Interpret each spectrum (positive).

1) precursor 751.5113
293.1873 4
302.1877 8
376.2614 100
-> Assigned ions: 376.2614 C21H34N3O3+, 302.1877 C17H24N3O2+. Ion formula probably C42H67N6O6+. Class: Benzene and substituted derivatives. It comes off at 1.1 min. Energy setting: 35.

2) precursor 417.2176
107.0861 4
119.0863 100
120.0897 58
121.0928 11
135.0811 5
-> Candidate ion formulas, none certain: C26H29N2O3+ (score 0.82, explains 86%). Top candidate: [M+H]+ of C26H28N2O3. Under C26H29N2O3+: fragments: 135.0811 C9H11O+, 119.0863 C9H11+, 107.0861 C8H11+. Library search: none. It comes off at 1.1 min. Energy setting: 35.

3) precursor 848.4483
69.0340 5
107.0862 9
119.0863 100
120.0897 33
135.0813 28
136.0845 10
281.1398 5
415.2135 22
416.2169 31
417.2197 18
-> No confident formula. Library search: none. It comes off at 1.1 min. Energy setting: 35.

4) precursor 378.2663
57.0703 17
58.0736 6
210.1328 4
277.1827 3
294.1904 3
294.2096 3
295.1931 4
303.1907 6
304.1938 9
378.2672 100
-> Tentatively CC(C)(C)C(=O)Nc1cc(NC(=O)C(C)(C)C)cc(NC(=O)C(C)(C)C)c1 (C21H33N3O3, [M+H]+). Class: Benzene and substituted derivatives. The selected precursor is its M+2 isotope peak. It comes off at 1.1 min. Energy setting: 35.

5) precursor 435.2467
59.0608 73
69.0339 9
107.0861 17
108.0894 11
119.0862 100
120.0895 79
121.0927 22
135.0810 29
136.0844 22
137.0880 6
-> No confident formula. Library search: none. The spectrum may be mixed. It comes off at 1.2 min. Energy setting: 35.

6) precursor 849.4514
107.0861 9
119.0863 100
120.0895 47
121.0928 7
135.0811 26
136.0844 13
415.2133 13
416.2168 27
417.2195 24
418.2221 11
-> No confident formula. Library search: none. It comes off at 1.2 min. Energy setting: 35.

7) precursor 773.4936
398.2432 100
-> Tentatively CC(C)(C)C(=O)Nc1cc(NC(=O)C(C)(C)C)cc(NC(=O)C(C)(C)C)c1 (C21H33N3O3, [2M+Na]+). Class: Benzene and substituted derivatives. Another ion of the same compound would help confirm this. It comes off at 1.2 min. Energy setting: 35.

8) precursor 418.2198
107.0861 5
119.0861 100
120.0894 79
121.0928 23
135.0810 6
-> No confident formula. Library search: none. It comes off at 1.2 min. Energy setting: 35.

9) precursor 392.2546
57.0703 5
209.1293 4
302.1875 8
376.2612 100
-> Assigned ions: 302.1875 C17H24N3O2+, 209.1293 C11H17N2O2+, 57.0703 C4H9+. Ion formula probably C21H34N3O4+. It comes off at 1.2 min. Energy setting: 35.

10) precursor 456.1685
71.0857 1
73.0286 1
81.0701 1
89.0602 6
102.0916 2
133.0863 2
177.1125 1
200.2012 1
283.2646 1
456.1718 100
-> Candidate ion formulas, none certain: C21H30NO8S+ (score 0.54, explains 70%). Under C21H30NO8S+: assigned ions: 133.0863 C6H13O3+, 89.0602 C4H9O2+, 73.0286 C3H5O2+. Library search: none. It comes off at 1.2 min. Energy setting: 35.

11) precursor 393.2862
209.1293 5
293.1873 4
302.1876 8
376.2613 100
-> Neutral losses: NH3 to 376.2613. Fragment formulas: 376.2613 C21H34N3O3+, 293.1873 C16H25N2O3+, 209.1293 C11H17N2O2+. Tentatively CC(C)(C)C(=O)Nc1cc(NC(=O)C(C)(C)C)cc(NC(=O)C(C)(C)C)c1 (C21H33N3O3, [M+NH4]+). It comes off at 1.2 min. Energy setting: 35.
Ranked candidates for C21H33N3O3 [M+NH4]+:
- CC(C)(C)C(=O)Nc1cc(NC(=O)C(C)(C)C)cc(NC(=O)C(C)(C)C)c1: 0.66
- N-[3,5-bis(2-methylbutanoylamino)phenyl]-2-methylbutanamide, CCC(C)C(=O)Nc1cc(NC(=O)C(C)CC)cc(NC(=O)C(C)CC)c1: 0.05
- none of these: 0.29

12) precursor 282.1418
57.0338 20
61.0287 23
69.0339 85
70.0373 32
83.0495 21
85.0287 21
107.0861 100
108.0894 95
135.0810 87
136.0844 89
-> Neutral losses: C6H10O4 to 136.0844. Composition C15H21O5+; not identified further. The selected precursor is its M+1 isotope peak. It comes off at 1.2 min. Energy setting: 35.

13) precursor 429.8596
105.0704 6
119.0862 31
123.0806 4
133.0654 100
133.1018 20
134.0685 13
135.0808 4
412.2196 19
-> No confident formula. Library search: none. It comes off at 1.2 min. Energy setting: 35.

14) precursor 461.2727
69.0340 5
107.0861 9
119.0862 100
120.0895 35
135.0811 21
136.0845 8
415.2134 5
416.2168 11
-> Neutral losses: C2H7N to 416.2168. No confident formula. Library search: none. It comes off at 1.2 min. Energy setting: 35.

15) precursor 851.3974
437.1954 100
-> Ion formula probably C48H60NaO12+. It comes off at 1.2 min. Energy setting: 35.

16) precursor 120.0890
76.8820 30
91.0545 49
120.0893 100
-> Ion formula probably C9H11+. The selected precursor is its M+1 isotope peak. It comes off at 1.2 min. Energy setting: 35.

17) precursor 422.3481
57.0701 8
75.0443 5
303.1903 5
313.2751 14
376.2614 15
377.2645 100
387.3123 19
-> No confident formula. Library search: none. The spectrum may be mixed. It comes off at 1.2 min. Energy setting: 35.

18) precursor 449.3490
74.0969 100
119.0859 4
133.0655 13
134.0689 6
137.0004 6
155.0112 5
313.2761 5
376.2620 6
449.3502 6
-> Candidate ion formulas, none certain: C25H45N4O3+ (score 0.46, explains 74%). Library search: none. The spectrum may be mixed. It comes off at 1.2 min. Energy setting: 35.

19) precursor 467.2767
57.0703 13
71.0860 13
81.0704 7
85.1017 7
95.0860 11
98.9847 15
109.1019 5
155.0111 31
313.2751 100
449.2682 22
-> Neutral losses: H2O to 449.2682. Fragment formulas: 449.2682 C22H42O7P+, 313.2751 C19H37O3+, 155.0111 C3H8O5P+, 98.9847 H4O4P+. Ion formula probably C22H44O8P+. Class: Glycerophospholipids. It comes off at 1.2 min. Energy setting: 35.

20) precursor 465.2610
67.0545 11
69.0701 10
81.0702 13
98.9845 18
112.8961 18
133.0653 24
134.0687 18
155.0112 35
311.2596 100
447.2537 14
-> Likely the lipid LPG 16:1 (C22H43O9P, [M+H-H2O]+). Another ion of the same compound would help confirm this. It comes off at 1.3 min. Energy setting: 35.

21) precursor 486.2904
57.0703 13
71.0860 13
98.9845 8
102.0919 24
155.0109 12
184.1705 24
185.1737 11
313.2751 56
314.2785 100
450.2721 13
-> Neutral losses: 2 H2O to 450.2721. Composition C22H46O9P+; not identified further. The selected precursor is its M+1 isotope peak. It comes off at 1.3 min. Energy setting: 35.

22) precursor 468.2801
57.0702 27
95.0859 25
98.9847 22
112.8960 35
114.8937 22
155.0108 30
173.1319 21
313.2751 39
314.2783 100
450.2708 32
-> Neutral losses: H2O to 450.2708. No confident formula. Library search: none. It comes off at 1.3 min. Energy setting: 35.

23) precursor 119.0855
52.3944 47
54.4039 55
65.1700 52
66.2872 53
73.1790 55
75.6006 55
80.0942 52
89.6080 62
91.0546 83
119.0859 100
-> Neutral losses: C2H4 to 91.0546. Composition C9H11+; not identified further. This scan alone may not settle the call. Much of the strong signal is not assigned to this ion. It comes off at 1.3 min. Energy setting: 35.

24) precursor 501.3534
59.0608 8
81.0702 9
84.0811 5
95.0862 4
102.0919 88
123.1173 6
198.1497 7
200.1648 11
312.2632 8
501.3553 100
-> Candidate ion formulas, none certain: C26H49N2O7+ (score 0.62, explains 78%). Under C26H49N2O7+: peaks explained: 200.1648 C11H22NO2+, 102.0919 C5H12NO+. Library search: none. It comes off at 1.3 min. Energy setting: 35.

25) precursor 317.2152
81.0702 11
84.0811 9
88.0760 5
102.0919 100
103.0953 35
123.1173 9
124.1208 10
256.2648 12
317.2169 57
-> Tentatively COC(=O)CCC(=O)OCCN1C(C)(C)CC(O)CC1(C)C or a related isomer (C16H29NO5, [M+H]+). The selected precursor is its M+1 isotope peak. It comes off at 1.3 min. Energy setting: 35.

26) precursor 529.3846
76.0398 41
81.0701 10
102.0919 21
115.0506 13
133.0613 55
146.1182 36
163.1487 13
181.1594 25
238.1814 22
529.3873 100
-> Likely formula C28H52N2O7 ([M+H]+, ion C28H53N2O7+). This scan alone may not settle the call. It comes off at 1.3 min. Energy setting: 35.

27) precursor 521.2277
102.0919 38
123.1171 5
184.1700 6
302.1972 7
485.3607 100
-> Composition C22H43KO9P+; not identified further. Another ion of the same compound would help confirm this. Much of the strong signal is not assigned to this ion. The spectrum may be mixed. It comes off at 1.3 min. Energy setting: 35.

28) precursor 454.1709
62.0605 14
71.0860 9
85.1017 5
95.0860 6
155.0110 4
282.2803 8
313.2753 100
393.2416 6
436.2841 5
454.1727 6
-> Ion formula probably C24H30KO6+. The selected precursor is its M+1 isotope peak. It comes off at 1.3 min. Energy setting: 35.

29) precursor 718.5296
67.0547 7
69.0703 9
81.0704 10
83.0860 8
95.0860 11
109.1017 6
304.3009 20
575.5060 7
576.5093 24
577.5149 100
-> Tentatively the lipid PE 34:2 (C39H74NO8P, [M+H]+). The selected precursor is its M+2 isotope peak. It comes off at 1.3 min. Energy setting: 35.

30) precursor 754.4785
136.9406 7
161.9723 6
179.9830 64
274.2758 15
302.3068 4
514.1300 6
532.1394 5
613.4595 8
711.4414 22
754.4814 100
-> Neutral losses: C2H8NO4P to 613.4595. Tentatively the lipid PE 34:2 (C39H74NO8P, [M+K]+). Another ion of the same compound would help confirm this. It comes off at 1.3 min. Energy setting: 35.

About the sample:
Source: Vibrio cholerae
Mass spectrometer: Thermo Fusion Orbitrap
Method: hilic pos
Strain: N16961 background
Material: bacterial cells
Run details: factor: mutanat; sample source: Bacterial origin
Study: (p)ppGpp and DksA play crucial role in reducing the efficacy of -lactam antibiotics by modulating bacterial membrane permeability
